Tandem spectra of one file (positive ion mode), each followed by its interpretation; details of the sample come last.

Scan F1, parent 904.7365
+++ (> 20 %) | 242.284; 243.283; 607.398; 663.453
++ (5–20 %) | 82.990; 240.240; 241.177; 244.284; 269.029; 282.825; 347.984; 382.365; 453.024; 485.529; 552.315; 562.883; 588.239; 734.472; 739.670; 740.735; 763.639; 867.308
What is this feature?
Tentative composition C58H98NO6+. It comes off at 560 s.

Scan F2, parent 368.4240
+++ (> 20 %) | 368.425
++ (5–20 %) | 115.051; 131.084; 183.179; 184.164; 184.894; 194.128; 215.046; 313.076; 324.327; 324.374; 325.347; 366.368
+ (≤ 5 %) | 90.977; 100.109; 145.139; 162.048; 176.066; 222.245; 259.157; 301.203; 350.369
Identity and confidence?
Tentative composition C25H54N+. A better scan would help confirm this. It comes off at 658 s.

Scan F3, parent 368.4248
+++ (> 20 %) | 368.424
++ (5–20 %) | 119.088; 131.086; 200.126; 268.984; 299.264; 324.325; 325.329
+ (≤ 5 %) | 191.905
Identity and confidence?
Tentative composition C25H54N+. It comes off at 565 s.

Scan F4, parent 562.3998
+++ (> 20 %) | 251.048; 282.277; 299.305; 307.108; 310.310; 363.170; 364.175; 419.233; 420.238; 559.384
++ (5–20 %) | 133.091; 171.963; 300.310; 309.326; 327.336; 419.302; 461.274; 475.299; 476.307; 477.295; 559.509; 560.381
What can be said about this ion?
Tentative composition C33H57NO4P+. It comes off at 624 s.
Peak assignments: 282.277 C18H36NO+; 310.310 C20H40NO+; 363.170 C20H28O4P+; 419.233 C24H36O4P+; 475.299 C28H44O4P+ loss of C5H13N

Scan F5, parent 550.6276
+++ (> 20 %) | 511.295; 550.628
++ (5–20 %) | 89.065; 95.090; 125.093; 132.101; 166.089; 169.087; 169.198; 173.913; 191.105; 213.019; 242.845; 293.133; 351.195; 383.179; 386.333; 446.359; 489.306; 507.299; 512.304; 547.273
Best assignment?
Tentative composition C38H80N+. It comes off at 598 s.

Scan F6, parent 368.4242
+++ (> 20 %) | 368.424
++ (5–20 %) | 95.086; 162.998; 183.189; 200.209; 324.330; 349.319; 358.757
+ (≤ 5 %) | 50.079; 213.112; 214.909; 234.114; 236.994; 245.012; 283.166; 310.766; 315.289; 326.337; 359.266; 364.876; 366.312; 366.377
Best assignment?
Tentative composition C25H54N+. A better scan would help confirm this. It comes off at 629 s.

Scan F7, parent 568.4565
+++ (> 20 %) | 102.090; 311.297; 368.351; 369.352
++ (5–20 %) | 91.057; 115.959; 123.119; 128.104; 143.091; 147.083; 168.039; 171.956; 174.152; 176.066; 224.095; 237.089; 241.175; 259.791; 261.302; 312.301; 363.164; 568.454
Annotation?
Tentative composition C33H62NO6+. A better scan would help confirm this. Some main peaks are unassigned, so the spectrum may be mixed. It comes off at 510 s.

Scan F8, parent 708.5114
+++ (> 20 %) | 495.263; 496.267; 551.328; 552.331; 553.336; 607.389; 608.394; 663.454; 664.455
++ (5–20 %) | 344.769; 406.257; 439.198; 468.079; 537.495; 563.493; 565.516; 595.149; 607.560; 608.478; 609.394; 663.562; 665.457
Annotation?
Precursor loses C2H7N to 663.454. No confident formula. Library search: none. It comes off at 565 s.

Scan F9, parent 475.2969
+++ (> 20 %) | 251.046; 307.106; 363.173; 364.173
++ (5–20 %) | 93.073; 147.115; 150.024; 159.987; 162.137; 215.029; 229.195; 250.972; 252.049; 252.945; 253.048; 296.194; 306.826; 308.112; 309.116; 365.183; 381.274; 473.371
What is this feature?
Tentative composition C28H44O4P+. A better scan would help confirm this. It comes off at 500 s.
Peak assignments: 229.195 C17H25+; 307.106 C16H20O4P+; 363.173 C20H28O4P+; 365.183 C20H30O4P+
Ranked candidates for C28H43O4P [M+H]+: CC(C)(C)CC(C)(C)c1ccc(OP(=O)(O)Oc2ccc(C(C)(C)CC(C)(C)C)cc2)cc1, p=0.15; bis(4-tert-butylphenyl) 2-ethylhexyl phosphate, CCCCC(CC)COP(=O)(Oc1ccc(C(C)(C)C)cc1)Oc1ccc(C(C)(C)C)cc1, p=0.10; bis(2,4-ditert-butylphenyl) hydrogen phosphate, CC(C)(C)c1ccc(OP(=O)(O)Oc2ccc(C(C)(C)C)cc2C(C)(C)C)c(C(C)(C)C)c1, p=0.06; bis(4-octylphenyl) hydrogen phosphate, CCCCCCCCc1ccc(OP(=O)(O)Oc2ccc(CCCCCCCC)cc2)cc1, p=0.03; something else, p=0.66

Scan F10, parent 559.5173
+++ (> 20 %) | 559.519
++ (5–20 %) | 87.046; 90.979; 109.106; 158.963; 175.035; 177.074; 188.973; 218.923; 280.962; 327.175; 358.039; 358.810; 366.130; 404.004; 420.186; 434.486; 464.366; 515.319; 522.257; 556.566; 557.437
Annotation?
Tentative composition C34H68N2NaO2+. This ion alone may not settle the call. It comes off at 637 s.

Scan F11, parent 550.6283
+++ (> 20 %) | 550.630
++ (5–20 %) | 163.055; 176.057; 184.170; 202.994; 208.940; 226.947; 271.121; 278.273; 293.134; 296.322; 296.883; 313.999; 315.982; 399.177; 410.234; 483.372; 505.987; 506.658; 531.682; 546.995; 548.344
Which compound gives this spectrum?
Tentative composition C38H80N+. It comes off at 747 s.

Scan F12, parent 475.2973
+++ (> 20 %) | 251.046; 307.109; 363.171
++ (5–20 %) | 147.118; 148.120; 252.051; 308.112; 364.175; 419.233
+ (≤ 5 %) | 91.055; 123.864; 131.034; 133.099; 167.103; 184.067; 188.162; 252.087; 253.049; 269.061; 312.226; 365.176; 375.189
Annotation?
Likely formula C28H43O4P ([M+H]+, ion C28H44O4P+). It comes off at 503 s.
Peak assignments: 147.118 C11H15+; 251.046 C12H12O4P+; 307.109 C16H20O4P+; 363.171 C20H28O4P+; 419.233 C24H36O4P+ loss of C4H8
Ranked candidates for C28H43O4P [M+H]+: bis(2,4-ditert-butylphenyl) hydrogen phosphate, CC(C)(C)c1ccc(OP(=O)(O)Oc2ccc(C(C)(C)C)cc2C(C)(C)C)c(C(C)(C)C)c1, p=0.30; bis(2,6-ditert-butylphenyl) hydrogen phosphate, CC(C)(C)c1cccc(C(C)(C)C)c1OP(=O)(O)Oc1c(C(C)(C)C)cccc1C(C)(C)C, p=0.07; CC(C)(C)CC(C)(C)c1ccc(OP(=O)(O)Oc2ccc(C(C)(C)CC(C)(C)C)cc2)cc1, p=0.04; bis(3,5-ditert-butylphenyl) hydrogen phosphate, CC(C)(C)c1cc(OP(=O)(O)Oc2cc(C(C)(C)C)cc(C(C)(C)C)c2)cc(C(C)(C)C)c1, p=0.03; something else, p=0.56

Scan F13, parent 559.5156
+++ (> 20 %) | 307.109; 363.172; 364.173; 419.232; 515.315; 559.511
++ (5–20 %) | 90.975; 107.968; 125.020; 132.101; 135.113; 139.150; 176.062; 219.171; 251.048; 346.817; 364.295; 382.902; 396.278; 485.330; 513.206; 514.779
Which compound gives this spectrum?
Tentative composition C34H68N2NaO2+. This ion alone may not settle the call. Some main peaks are unassigned, so the spectrum may be mixed. It comes off at 627 s.

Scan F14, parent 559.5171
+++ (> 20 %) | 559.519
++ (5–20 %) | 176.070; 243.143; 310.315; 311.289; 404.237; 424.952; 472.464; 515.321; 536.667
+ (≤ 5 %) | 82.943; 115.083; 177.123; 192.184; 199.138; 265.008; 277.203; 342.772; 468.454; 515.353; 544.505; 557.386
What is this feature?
Tentative composition C34H68N2NaO2+. This ion alone may not settle the call. It comes off at 635 s.

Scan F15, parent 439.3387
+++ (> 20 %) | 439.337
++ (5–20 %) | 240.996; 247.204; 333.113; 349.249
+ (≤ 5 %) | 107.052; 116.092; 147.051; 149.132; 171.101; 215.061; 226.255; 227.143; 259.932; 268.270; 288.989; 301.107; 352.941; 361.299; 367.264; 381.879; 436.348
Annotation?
Tentative composition C24H48NaO5+. This ion alone may not settle the call. It comes off at 581 s.

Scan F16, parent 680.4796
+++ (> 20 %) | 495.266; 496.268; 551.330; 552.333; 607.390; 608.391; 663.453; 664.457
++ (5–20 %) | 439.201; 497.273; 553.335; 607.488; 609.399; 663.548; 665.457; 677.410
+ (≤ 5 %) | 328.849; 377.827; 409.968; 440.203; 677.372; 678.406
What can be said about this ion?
Likely Tris(2,4-di-tert-butylphenyl)phosphate, CC(C)(C)c1ccc(OP(=O)(Oc2ccc(C(C)(C)C)cc2C(C)(C)C)Oc2ccc(C(C)(C)C)cc2C(C)(C)C)c(C(C)(C)C)c1 or a close isomer (C42H63O4P, [M+NH4]+). It comes off at 562 s.
Peak assignments: 439.201 C26H32O4P+; 495.266 C30H40O4P+; 551.330 C34H48O4P+; 607.390 C38H56O4P+ loss of C4H11N; 663.453 C42H64O4P+ loss of NH3
Ranked candidates for C42H63O4P [M+NH4]+: Tris(2,4-di-tert-butylphenyl)phosphate, CC(C)(C)c1ccc(OP(=O)(Oc2ccc(C(C)(C)C)cc2C(C)(C)C)Oc2ccc(C(C)(C)C)cc2C(C)(C)C)c(C(C)(C)C)c1, p=0.49; something else, p=0.51

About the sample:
Organism listed for the study: Homo sapiens
Acquired on: maXis
Preparation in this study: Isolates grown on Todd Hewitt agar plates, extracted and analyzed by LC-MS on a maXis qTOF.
Medium: Todd Hewitt agar
Material: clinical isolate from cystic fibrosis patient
Dataset: CF Strains Todd Hewitt Agar
